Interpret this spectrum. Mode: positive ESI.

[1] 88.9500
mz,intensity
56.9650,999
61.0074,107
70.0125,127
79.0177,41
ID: Likely inorganic or metal-containing ion. RT = 1.0 min

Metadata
Listed for the study as a whole: Bacteria, Fungi
MS platform: Q Exactive Plus
Run details: material: wood shavings extract; extract: 50% methanol soak; method: reverse phase LC-MS/MS, Q Exactive Plus
Title: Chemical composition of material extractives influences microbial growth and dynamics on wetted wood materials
